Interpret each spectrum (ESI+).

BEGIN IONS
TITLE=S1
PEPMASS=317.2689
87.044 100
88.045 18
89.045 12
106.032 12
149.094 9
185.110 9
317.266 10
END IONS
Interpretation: Candidate ion formulas, none certain: C18H37O4+ (40% of fragment height). By mass alone: 87.044 C4H7O2+. RT 7.8 min.

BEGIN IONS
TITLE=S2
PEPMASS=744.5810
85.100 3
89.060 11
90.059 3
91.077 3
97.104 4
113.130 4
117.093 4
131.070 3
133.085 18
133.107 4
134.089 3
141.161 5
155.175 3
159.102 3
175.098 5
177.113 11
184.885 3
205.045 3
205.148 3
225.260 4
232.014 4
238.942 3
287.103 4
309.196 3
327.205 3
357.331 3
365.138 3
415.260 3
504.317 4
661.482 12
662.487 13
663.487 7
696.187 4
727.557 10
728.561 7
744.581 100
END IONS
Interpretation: Ion formula probably C38H82NO12+. RT 8.1 min.

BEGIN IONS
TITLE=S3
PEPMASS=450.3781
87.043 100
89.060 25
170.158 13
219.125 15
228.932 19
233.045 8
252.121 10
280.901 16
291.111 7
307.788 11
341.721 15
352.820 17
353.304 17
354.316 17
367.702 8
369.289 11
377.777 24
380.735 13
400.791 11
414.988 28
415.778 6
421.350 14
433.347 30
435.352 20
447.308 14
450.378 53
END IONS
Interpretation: Ion formula probably C24H52NO6+. A better scan would help confirm this. RT 8.3 min.

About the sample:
Source given for the study: Homo sapiens
MS platform: maXis
Method: UPLC-Q-TOF maXis positive mode
Material: personal beauty product
Study: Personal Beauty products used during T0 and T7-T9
